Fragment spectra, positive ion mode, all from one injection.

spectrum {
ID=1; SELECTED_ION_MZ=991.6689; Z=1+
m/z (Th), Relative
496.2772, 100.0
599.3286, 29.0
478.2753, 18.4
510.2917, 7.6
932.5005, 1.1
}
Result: The ion is C48H101N2O14P2+. A better scan would help confirm this. Elutes at 451 s.

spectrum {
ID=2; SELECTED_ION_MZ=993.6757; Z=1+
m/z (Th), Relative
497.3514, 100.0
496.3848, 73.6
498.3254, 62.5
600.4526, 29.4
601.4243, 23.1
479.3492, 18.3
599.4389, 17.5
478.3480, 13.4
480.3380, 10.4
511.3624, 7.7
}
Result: Tentative composition C48H101N2O14P2+. What was isolated is the M+2 isotope of that ion. Elutes at 452 s.

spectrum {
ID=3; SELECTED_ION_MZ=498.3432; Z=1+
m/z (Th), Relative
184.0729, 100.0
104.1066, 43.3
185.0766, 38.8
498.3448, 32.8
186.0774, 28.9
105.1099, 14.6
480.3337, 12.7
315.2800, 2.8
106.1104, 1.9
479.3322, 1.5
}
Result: Tentative composition C24H51NO7P+. What was isolated is the M+2 isotope of that ion. Elutes at 452 s.

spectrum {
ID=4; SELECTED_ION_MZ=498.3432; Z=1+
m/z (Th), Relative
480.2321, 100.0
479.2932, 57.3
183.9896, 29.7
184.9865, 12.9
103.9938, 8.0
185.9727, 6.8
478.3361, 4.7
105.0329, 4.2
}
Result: Tentative composition C27H48NO7+. A better scan would help confirm this. Some main peaks are unassigned, so the spectrum may be mixed. Elutes at 453 s.

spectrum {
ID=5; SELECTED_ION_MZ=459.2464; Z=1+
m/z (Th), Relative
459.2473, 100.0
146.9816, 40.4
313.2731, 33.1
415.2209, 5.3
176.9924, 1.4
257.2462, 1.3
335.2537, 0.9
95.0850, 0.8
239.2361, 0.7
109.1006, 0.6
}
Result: [M+Na]+ of C21H41O7P; a weak lead is C=COP(=O)(O)OCC(O)COC(=O)CCCCCCCCCCCCCCC or something close to it. Elutes at 456 s.
Structure candidates for C21H41O7P [M+Na]+, most likely first: C=COP(=O)(O)OCC(O)COC(=O)CCCCCCCCCCCCCCC, p=0.25; CCCCCCCCCCCCCCCC(=O)OCC(O)COP1(=O)OCCO1 (in silico), p=0.10; not listed, p=0.65
Peaks: 146.9816 C2H5NaO4P+; 313.2731 C19H37O3+; 415.2209 C19H37NaO6P+ (loss of C2H4O); 459.2473 C21H41NaO7P+ precursor

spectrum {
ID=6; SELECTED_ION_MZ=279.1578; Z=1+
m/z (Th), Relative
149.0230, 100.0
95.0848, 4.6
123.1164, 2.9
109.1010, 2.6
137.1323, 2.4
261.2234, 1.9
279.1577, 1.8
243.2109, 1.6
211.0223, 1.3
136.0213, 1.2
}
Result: [M+H]+ of C16H22O4; a weak lead is Dibutyl phthalate, CCCCOC(=O)c1ccccc1C(=O)OCCCC or something close to it. Class: Benzene and substituted derivatives. Elutes at 457 s.
Structure candidates for C16H22O4 [M+H]+, most likely first: Dibutyl phthalate, CCCCOC(=O)c1ccccc1C(=O)OCCCC, p=0.52; Diisobutyl phthalate, CC(C)COC(=O)c1ccccc1C(=O)OCC(C)C, p=0.07; MEHP, CCCCC(CC)COC(=O)c1ccccc1C(=O)O, p=0.05; not listed, p=0.36
Peaks: 95.0848 C7H11+; 149.0230 C8H5O3+; 279.1577 C16H23O4+ precursor

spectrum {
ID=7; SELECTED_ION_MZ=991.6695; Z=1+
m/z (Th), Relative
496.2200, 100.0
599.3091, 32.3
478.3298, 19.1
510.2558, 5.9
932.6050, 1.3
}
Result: The ion is C48H101N2O14P2+. A better scan would help confirm this. Elutes at 461 s.

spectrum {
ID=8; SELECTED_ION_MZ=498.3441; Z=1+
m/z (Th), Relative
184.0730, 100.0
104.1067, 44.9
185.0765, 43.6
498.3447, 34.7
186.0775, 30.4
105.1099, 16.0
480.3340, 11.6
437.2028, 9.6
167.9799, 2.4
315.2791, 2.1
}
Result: Precursor loses H2O to 480.3340. By mass alone: 104.1067 C5H14NO+. Commonly read as 104.1067 (choline), though other structures fit. Elutes at 463 s.

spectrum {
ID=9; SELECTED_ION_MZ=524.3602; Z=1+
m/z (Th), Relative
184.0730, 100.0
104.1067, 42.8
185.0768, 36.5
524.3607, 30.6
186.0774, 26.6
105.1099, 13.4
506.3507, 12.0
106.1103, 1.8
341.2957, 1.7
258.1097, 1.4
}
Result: The ion is C26H53NO7P+. Class: Glycerophospholipids. What was isolated is the M+2 isotope of that ion. Elutes at 464 s.

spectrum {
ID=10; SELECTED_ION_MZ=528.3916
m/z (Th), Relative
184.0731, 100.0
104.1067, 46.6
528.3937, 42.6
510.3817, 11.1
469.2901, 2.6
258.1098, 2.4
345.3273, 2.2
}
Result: Precursor loses H2O to 510.3817. By mass alone: 104.1067 C5H14NO+. Commonly read as 104.1067 (choline), though other structures fit. Elutes at 465 s.

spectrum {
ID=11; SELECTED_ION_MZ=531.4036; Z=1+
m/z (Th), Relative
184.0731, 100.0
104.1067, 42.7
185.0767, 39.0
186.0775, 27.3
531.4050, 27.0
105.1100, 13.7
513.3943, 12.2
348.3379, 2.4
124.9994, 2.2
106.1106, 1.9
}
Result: Precursor loses H2O to 513.3943. By mass alone: 104.1067 C5H14NO+. Commonly read as 104.1067 (choline), though other structures fit. Elutes at 465 s.

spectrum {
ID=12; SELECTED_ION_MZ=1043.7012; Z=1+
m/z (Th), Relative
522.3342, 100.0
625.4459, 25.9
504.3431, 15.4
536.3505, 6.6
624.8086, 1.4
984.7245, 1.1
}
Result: The ion is C52H105N2O14P2+. A better scan would help confirm this. Some main peaks are unassigned, so the spectrum may be mixed. Elutes at 467 s.

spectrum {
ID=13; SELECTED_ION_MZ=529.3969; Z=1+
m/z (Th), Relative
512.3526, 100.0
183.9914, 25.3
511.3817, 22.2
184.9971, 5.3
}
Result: Tentative composition C32H53N2O4+. A better scan would help confirm this. Some main peaks are unassigned, so the spectrum may be mixed. Elutes at 469 s.

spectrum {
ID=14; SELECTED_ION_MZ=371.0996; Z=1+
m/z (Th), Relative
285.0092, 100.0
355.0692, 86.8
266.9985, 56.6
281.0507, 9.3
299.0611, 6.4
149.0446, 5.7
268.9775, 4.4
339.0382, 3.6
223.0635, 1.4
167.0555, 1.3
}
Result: Reads as siloxane background ion. A better scan would help confirm this. Elutes at 470 s.

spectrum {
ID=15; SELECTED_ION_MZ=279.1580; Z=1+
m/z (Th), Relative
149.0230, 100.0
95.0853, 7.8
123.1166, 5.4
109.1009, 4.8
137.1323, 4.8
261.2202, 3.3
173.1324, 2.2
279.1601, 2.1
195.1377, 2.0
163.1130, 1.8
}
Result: [M+H]+ of C16H22O4; a weak lead is Dibutyl phthalate, CCCCOC(=O)c1ccccc1C(=O)OCCCC or something close to it. Class: Benzene and substituted derivatives. Elutes at 470 s.
Structure candidates for C16H22O4 [M+H]+, most likely first: Dibutyl phthalate, CCCCOC(=O)c1ccccc1C(=O)OCCCC, p=0.51; Diisobutyl phthalate, CC(C)COC(=O)c1ccccc1C(=O)OCC(C)C, p=0.07; MEHP, CCCCC(CC)COC(=O)c1ccccc1C(=O)O, p=0.05; not listed, p=0.37
Peaks: 95.0853 C7H11+; 109.1009 C8H13+; 123.1166 C9H15+; 137.1323 C10H17+; 149.0230 C8H5O3+; 279.1601 C16H23O4+ precursor

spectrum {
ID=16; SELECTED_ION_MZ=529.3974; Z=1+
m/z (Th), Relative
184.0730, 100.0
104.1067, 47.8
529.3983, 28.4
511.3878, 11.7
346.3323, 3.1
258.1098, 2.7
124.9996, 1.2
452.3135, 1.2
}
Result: Precursor loses H2O to 511.3878. Ranked ion formulas (unconfirmed): C32H53N2O4+ (89% of fragment height). If right, neutral C32H52N2O4, [M+H]+. Under C32H53N2O4+: assigned ions: 511.3878 C32H51N2O3+, 104.1067 C5H14NO+. Elutes at 474 s.

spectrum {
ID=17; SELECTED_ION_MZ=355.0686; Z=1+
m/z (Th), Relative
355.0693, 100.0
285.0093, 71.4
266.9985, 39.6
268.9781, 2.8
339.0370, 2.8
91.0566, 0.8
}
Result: Reads as siloxane background ion. Elutes at 474 s.

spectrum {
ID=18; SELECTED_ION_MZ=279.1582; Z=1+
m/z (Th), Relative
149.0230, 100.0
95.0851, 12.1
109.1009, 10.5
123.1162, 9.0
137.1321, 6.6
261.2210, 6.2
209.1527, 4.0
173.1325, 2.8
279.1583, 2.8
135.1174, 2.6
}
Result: Likely formula C16H22O4 ([M+H]+, ion C16H23O4+). Elutes at 479 s.
Structure candidates for C16H22O4 [M+H]+, most likely first: Dibutyl phthalate, CCCCOC(=O)c1ccccc1C(=O)OCCCC, p=0.30; Diisobutyl phthalate, CC(C)COC(=O)c1ccccc1C(=O)OCC(C)C, p=0.07; MEHP, CCCCC(CC)COC(=O)c1ccccc1C(=O)O, p=0.05; not listed, p=0.58
Peaks: 95.0851 C7H11+; 109.1009 C8H13+; 123.1162 C9H15+; 137.1321 C10H17+; 149.0230 C8H5O3+; 209.1527 C13H21O2+ (loss of C3H2O2); 279.1583 C16H23O4+ precursor

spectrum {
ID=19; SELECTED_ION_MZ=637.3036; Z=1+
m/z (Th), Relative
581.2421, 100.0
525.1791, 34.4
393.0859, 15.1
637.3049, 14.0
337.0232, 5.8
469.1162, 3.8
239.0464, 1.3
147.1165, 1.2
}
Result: Tentative composition C33H51O8P2+. This ion alone may not settle the call. Elutes at 480 s.
Peaks: 337.0232 C11H15O8P2+; 393.0859 C15H23O8P2+; 525.1791 C25H35O8P2+; 581.2421 C29H43O8P2+ (loss of C4H8); 637.3049 C33H51O8P2+ precursor

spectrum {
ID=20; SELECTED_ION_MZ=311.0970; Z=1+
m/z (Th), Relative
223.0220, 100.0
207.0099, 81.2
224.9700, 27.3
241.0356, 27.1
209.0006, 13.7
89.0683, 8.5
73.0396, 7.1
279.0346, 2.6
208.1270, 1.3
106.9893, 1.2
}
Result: Reads as siloxane background ion. A better scan would help confirm this. Elutes at 492 s.

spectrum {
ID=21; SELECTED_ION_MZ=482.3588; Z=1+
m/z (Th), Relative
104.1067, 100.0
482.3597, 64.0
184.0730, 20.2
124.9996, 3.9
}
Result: Likely the lipid LPC O-16:0 (C24H52NO6P, [M+H]+). Elutes at 494 s.
Peaks: 104.1067 C5H14NO+; 184.0730 C5H15NO4P+; 482.3597 C24H53NO6P+ precursor

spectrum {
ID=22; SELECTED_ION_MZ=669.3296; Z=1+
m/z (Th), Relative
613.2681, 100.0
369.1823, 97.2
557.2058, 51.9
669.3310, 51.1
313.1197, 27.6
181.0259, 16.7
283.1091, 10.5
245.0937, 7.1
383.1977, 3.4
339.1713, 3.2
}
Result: Precursor loses C4H8 to 613.2681. Ranked ion formulas (unconfirmed): C34H55O9P2+ (100% of fragment height). Elutes at 497 s.

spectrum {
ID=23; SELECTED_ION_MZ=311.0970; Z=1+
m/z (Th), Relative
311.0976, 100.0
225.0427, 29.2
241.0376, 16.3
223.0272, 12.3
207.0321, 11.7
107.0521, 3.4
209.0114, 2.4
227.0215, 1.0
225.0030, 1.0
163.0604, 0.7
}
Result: Reads as siloxane background ion. Elutes at 499 s.

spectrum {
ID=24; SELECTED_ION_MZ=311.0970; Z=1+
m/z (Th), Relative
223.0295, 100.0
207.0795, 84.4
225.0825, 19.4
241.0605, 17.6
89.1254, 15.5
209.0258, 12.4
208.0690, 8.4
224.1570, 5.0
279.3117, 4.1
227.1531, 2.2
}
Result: Reads as siloxane background ion. A better scan would help confirm this. Elutes at 500 s.

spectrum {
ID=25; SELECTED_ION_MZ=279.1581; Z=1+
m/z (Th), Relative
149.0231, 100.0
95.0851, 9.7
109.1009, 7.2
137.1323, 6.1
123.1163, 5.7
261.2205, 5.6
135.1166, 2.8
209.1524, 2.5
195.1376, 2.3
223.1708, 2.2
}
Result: [M+H]+ of C16H22O4; a weak lead is Dibutyl phthalate, CCCCOC(=O)c1ccccc1C(=O)OCCCC or something close to it. Class: Benzene and substituted derivatives. Elutes at 500 s.
Structure candidates for C16H22O4 [M+H]+, most likely first: Dibutyl phthalate, CCCCOC(=O)c1ccccc1C(=O)OCCCC, p=0.50; Diisobutyl phthalate, CC(C)COC(=O)c1ccccc1C(=O)OCC(C)C, p=0.07; MEHP, CCCCC(CC)COC(=O)c1ccccc1C(=O)O, p=0.05; not listed, p=0.38
Peaks: 95.0851 C7H11+; 109.1009 C8H13+; 123.1163 C9H15+; 137.1323 C10H17+; 149.0231 C8H5O3+

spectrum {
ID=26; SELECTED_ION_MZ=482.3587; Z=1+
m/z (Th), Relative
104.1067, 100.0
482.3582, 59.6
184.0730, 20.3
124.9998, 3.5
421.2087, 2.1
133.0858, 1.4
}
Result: Likely the lipid LPC O-16:0 (C24H52NO6P, [M+H]+). Elutes at 503 s.
Peaks: 104.1067 C5H14NO+; 184.0730 C5H15NO4P+; 482.3582 C24H53NO6P+ precursor

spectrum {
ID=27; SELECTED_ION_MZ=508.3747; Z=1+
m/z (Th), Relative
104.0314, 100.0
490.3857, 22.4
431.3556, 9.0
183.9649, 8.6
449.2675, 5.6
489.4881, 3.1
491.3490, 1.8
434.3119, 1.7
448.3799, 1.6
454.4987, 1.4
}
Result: Tentative composition C26H55NO6P+. Some main peaks are unassigned, so the spectrum may be mixed. Elutes at 505 s.

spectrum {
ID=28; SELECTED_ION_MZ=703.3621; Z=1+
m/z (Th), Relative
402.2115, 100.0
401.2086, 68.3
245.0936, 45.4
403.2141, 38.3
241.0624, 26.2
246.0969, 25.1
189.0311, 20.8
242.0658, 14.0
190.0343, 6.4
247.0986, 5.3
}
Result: Tentative composition C35H59O10P2+. What was isolated is the M+2 isotope of that ion. Elutes at 510 s.

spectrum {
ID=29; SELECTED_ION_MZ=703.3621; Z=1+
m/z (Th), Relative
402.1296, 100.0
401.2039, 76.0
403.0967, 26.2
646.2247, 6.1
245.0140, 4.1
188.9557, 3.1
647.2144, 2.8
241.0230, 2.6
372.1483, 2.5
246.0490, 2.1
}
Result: Tentative composition C35H59O10P2+. What was isolated is the M+2 isotope of that ion. Elutes at 511 s.

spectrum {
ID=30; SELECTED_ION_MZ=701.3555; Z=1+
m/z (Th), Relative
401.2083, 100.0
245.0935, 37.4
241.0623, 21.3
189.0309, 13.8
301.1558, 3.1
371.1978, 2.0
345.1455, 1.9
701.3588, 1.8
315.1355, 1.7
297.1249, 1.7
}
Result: Tentative composition C35H59O10P2+. Elutes at 517 s.
Peaks: 189.0309 C7H10O4P+; 241.0623 C11H14O4P+; 245.0935 C11H18O4P+; 401.2083 C20H34O6P+; 701.3588 C35H59O10P2+ precursor

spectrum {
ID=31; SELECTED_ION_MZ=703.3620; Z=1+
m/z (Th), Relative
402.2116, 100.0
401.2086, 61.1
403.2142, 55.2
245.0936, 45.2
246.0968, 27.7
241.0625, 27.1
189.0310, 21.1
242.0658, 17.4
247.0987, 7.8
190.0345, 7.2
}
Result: Tentative composition C35H59O10P2+. What was isolated is the M+2 isotope of that ion. Elutes at 520 s.

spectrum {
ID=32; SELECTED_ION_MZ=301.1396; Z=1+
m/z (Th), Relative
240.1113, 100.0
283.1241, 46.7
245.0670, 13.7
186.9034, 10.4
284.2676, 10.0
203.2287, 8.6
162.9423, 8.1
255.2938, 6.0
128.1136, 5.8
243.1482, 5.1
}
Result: Tentative composition C16H22NaO4+. Elutes at 523 s.
Peaks: 240.1113 C14H17NaO2+•

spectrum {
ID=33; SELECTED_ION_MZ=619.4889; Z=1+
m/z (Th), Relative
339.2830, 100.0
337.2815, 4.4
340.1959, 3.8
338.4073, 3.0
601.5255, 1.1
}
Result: Tentative composition C36H68NaO6+. A better scan would help confirm this. Some main peaks are unassigned, so the spectrum may be mixed. Elutes at 526 s.

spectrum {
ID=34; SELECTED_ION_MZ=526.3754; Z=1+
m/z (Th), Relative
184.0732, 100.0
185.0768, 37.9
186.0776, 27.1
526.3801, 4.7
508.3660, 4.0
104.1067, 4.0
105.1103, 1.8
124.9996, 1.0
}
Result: Tentative composition C26H55NO7P+. What was isolated is the M+2 isotope of that ion. Elutes at 526 s.

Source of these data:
Organism: Homo sapiens
MS platform: LTQ Velos ETD
Sample: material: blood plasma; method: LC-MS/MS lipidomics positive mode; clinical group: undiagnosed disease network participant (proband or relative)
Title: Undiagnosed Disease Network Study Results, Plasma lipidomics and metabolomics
